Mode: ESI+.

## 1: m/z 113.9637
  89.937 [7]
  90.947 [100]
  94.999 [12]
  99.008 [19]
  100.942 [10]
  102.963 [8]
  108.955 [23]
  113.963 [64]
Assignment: Reads as inorganic or metal-containing ion. Estimated probability 0.80. It comes off at 7.6 min.

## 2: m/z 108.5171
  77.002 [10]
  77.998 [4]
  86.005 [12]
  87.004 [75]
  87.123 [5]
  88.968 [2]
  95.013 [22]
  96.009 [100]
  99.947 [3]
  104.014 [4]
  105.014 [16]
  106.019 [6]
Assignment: No confident formula. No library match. It comes off at 3.0 min.

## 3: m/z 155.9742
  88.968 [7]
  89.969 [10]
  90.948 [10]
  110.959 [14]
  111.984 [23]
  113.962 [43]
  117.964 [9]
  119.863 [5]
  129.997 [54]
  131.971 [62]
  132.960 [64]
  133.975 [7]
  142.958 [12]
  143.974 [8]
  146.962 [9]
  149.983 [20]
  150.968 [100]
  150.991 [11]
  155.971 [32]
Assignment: Reads as inorganic or metal-containing ion. Estimated probability 0.80. It comes off at 5.3 min.

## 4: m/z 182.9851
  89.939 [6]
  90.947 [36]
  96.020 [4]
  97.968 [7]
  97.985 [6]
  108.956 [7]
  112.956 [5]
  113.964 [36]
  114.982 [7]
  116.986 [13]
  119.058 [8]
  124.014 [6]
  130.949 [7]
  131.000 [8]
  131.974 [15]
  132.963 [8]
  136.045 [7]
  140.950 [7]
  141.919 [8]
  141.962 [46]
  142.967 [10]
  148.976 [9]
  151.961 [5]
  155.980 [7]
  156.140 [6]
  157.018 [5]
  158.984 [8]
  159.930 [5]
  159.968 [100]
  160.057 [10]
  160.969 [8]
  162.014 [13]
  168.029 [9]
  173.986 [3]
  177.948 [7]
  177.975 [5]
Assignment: Reads as inorganic or metal-containing ion. Estimated probability 0.80. It comes off at 3.4 min.

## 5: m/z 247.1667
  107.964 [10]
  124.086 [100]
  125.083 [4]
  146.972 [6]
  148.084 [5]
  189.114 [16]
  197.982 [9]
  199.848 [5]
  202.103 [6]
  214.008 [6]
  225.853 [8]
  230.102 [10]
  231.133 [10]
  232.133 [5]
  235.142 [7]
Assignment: The ion at 124.086 would be the monomer if this is a proton-bound dimer. No confident formula. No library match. It comes off at 8.0 min.

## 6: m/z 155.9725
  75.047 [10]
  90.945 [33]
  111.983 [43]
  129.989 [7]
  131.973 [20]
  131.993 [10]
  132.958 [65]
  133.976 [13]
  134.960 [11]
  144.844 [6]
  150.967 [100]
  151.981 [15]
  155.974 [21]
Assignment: Reads as inorganic or metal-containing ion. Estimated probability 0.80. It comes off at 0.5 min.

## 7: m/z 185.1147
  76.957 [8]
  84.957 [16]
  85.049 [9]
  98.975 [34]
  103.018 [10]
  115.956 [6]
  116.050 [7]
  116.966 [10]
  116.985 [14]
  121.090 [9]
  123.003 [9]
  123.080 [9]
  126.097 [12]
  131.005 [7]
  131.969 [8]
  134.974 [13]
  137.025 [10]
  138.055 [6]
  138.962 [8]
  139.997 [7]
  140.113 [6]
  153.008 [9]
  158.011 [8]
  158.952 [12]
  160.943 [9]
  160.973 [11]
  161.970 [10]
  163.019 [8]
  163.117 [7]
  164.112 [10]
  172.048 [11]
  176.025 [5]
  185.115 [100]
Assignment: No confident formula. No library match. It comes off at 2.6 min.

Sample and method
Instrument: maXis
Run details: method: reverse phase C18, ESI positive, maXis II; run type: blank
Data set: twin study
Keywords: fecal, NAFLD, twins
